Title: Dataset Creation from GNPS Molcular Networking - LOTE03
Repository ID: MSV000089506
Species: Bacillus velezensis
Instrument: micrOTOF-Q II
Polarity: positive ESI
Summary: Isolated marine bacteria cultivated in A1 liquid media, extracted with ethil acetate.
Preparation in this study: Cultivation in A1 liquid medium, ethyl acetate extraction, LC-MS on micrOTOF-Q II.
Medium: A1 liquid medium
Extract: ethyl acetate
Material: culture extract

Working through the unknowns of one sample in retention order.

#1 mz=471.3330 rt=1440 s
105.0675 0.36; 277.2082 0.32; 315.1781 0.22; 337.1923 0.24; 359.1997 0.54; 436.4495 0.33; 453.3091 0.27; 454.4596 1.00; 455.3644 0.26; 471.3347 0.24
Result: Ion formula probably C26H47O7+. Another ion of the same compound would help confirm this. Some main peaks are unassigned, so the spectrum may be mixed.

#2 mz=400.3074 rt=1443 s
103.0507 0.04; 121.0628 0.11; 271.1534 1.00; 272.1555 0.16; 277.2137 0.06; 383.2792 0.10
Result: Ion C22H42NO5+, likely [M+NH4]+ of C22H38O5; structure open. A better scan would help confirm this.
Peak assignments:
  271.1534 C14H23O5+
  383.2792 C22H39O5+ (loss of NH3)
Structure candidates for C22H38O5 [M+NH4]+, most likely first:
  Triton X-45(n=4), CC(C)(C)CC(C)(C)c1ccc(OCCOCCOCCOCCO)cc1: 0.47
  CCCCCC(C)(C)c1ccc(OCCOCCOCCOCCO)cc1: 0.03
  other: 0.50

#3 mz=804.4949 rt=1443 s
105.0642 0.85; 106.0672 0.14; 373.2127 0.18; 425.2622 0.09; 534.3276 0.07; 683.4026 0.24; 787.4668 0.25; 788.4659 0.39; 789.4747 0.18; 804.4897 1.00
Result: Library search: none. No confident formula. Precursor loses NH3 to 787.4668.

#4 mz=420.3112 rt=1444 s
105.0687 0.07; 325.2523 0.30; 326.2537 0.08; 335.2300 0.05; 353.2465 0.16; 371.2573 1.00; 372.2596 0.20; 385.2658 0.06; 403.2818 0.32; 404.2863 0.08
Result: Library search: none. Formula candidates: C20H42N3O6+ (62% of fragment height). Precursor loses NH3 to 403.2818.

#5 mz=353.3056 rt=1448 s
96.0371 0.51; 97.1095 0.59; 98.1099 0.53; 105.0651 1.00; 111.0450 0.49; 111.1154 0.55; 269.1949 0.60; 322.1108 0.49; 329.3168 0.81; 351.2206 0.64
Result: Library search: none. No confident formula. Small ions: 111.0450 C6H7O2+, 105.0651 C3H9N2O2+.

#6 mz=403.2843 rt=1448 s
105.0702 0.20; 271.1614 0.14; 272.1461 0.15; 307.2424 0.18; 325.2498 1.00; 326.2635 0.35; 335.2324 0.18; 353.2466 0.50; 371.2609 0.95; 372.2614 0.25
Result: Ion formula probably C25H39O4+.

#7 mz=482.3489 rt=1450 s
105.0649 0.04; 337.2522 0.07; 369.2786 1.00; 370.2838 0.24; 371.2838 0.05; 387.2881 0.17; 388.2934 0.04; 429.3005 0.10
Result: Tentatively COC(=O)CCC(C)C1CCC2C3C(O)CC4CC(OC(C)=O)CCC4(C)C3CC(O)C12C or a related isomer (C27H44O6, [M+NH4]+). Class: Steroids and steroid derivatives.
Peak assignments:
  337.2522 C24H33O+
  369.2786 C25H37O2+
  387.2881 C25H39O3+ (loss of C2H9NO3)
  429.3005 C27H41O4+ (loss of 2 H2O + NH3)
Structure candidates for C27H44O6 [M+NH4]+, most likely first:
  COC(=O)CCC(C)C1CCC2C3C(O)CC4CC(OC(C)=O)CCC4(C)C3CC(O)C12C: 0.16
  COC(=O)CCC(C)C1CCC2C3C(OC(C)=O)CC4CC(O)CCC4(C)C3CC(O)C12C: 0.11
  other: 0.73

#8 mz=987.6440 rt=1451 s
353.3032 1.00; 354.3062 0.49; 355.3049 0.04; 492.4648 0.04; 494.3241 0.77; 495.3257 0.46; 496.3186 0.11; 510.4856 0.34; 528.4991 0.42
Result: Ion formula probably C48H97N2O14P2+. Class: Glycerophospholipids.
Peak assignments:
  353.3032 C22H41O3+
  510.4856 C32H64NO3+

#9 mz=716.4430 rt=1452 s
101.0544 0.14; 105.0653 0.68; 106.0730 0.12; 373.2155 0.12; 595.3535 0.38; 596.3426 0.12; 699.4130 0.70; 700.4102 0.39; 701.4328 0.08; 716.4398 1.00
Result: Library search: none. Formula candidates: C34H62N5O11+ (89% of fragment height); C46H58N3O4+ (86% of fragment height). Precursor loses NH3 to 699.4130. Small ions: 105.0653 C3H9N2O2+.

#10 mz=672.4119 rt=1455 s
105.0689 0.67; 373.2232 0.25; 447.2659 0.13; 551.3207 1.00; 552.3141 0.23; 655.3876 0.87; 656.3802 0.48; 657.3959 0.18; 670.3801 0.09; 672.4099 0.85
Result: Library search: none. No confident formula.

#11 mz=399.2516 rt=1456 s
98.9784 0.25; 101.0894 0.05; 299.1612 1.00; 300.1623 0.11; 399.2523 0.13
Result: Ion formula probably C18H40O7P+. Class: Organic phosphoric acids and derivatives.
Peak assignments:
  299.1612 C12H28O6P+
  399.2523 C18H40O7P+ precursor
Structure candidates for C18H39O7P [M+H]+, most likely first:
  Tri(butoxyethyl)phosphate, CCCCOC(C)OP(=O)(OC(C)OCCCC)OC(C)OCCCC: 0.57
  tris[1-(2-methylpropoxy)ethyl] phosphate, CC(C)COC(C)OP(=O)(OC(C)OCC(C)C)OC(C)OCC(C)C: 0.04
  other: 0.39

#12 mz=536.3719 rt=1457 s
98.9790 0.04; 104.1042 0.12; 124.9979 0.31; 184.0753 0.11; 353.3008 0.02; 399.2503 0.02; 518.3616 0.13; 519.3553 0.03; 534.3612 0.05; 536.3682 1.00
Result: Ion formula C27H55NO7P+; adduct and structure open.

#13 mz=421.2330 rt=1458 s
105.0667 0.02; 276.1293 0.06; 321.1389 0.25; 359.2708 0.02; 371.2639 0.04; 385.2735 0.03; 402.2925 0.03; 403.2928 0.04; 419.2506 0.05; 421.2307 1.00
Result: Ion formula probably C18H39NaO7P+.

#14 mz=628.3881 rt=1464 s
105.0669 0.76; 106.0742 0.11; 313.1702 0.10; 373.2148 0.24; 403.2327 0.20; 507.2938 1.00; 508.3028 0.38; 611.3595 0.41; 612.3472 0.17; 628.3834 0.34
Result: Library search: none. No confident formula. Precursor loses NH3 to 611.3595.

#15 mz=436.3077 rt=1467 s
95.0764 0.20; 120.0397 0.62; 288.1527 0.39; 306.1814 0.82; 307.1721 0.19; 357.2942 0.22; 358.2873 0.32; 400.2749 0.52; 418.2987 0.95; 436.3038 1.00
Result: Ion formula probably C25H42NO5+. Some main peaks are unassigned, so the spectrum may be mixed.

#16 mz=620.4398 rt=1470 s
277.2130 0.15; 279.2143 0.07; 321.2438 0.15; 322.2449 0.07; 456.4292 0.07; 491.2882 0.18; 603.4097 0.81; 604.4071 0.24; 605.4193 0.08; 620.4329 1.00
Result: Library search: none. No confident formula. Precursor loses NH3 to 603.4097.

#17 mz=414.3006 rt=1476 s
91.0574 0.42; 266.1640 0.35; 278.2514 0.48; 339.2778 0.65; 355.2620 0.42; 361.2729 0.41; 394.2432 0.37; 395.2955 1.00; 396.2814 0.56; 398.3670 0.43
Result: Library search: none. No confident formula.

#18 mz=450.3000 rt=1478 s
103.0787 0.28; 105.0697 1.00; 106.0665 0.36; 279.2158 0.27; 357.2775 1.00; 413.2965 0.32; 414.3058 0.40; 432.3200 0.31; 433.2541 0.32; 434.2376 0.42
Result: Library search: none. No confident formula. Small ions: 106.0665 C7H8N+, 105.0697 C8H9+.

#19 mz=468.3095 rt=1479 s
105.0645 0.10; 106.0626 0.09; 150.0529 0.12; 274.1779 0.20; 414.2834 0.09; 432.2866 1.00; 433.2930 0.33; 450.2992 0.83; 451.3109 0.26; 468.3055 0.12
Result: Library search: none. No confident formula. Precursor loses H2O to 450.2992, 2 H2O to 432.2866.

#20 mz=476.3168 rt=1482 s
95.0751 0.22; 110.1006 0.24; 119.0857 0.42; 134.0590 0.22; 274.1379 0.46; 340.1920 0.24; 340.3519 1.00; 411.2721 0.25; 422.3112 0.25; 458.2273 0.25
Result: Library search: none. No confident formula. Small ions: 119.0857 C9H11+.

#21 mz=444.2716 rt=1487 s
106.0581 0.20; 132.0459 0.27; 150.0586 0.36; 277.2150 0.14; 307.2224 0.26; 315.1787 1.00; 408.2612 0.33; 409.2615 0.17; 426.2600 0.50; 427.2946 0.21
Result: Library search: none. No confident formula. Precursor loses H2O to 426.2600.

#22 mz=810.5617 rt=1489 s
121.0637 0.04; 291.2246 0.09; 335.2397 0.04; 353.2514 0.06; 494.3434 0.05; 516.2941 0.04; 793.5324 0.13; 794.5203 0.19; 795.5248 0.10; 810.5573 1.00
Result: Ion formula probably C41H80NO14+. A better scan would help confirm this.

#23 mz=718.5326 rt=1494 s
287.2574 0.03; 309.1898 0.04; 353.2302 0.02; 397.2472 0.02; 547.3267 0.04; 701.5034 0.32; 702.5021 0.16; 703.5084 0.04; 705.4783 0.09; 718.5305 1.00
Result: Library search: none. Formula candidates: C42H72NO8+ (76% of fragment height). Precursor loses NH3 to 701.5034.

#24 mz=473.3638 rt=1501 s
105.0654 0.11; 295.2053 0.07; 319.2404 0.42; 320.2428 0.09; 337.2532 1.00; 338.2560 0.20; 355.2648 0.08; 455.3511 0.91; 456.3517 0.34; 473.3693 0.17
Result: Ion C30H49O4+, likely [M+H]+ of C30H48O4; structure open. Some main peaks are unassigned, so the spectrum may be mixed.

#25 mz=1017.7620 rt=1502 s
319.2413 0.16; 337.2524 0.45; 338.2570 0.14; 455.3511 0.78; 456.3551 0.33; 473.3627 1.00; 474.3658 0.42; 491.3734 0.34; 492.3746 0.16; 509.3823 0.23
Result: Ion formula probably C60H105O12+. Class: Steroids and steroid derivatives. Another ion of the same compound would help confirm this.
Peak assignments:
  319.2413 C24H31+
  337.2524 C24H33O+
  455.3511 C30H47O3+
  473.3627 C30H49O4+
  491.3734 C30H51O5+

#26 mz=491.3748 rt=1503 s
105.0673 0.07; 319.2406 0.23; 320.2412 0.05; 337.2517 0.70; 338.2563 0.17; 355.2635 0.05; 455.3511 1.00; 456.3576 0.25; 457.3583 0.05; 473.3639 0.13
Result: Ion C30H51O5+, likely [M+H]+ of C30H50O5; structure open. Class: Steroids and steroid derivatives.
Peak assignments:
  455.3511 C30H47O3+ (loss of 2 H2O)
  456.3576 C30H48O3+•
  473.3639 C30H49O4+ (loss of H2O)

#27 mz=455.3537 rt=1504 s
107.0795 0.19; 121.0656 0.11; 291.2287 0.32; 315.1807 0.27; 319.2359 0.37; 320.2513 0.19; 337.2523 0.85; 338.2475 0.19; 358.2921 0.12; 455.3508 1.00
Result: Ion formula C30H47O3+; adduct and structure open.

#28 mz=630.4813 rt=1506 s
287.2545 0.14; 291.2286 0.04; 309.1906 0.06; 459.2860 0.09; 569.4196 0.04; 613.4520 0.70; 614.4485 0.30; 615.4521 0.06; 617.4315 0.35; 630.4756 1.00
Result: Ion formula probably C31H68NO11+.
Peak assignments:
  309.1906 C14H29O7+
  613.4520 C31H65O11+ (loss of NH3)
  614.4485 C30H64NO11+ (loss of CH4)
  630.4756 C31H68NO11+ precursor

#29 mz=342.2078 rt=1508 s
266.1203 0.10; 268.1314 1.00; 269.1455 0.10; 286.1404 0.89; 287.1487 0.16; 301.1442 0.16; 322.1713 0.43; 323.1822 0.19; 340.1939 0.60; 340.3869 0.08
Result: Ion formula probably C21H28NO3+.

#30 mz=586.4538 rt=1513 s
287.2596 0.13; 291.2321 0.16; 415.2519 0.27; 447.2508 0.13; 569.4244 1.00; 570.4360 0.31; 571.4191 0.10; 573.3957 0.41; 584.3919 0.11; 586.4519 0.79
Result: Ion C29H64NO10+, likely [M+NH4]+ of C29H60O10; structure open. Class: Organooxygen compounds.
Peak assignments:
  287.2596 C17H35O3+
  291.2321 C19H31O2+
  415.2519 C18H39O10+
  569.4244 C29H61O10+ (loss of NH3)
  586.4519 C29H64NO10+ precursor
Structure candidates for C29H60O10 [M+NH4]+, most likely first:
  CCCCCCCCCCCOCCOCCOCCOCCOCCOCCOCCOCCOCCO: 0.49
  other: 0.51
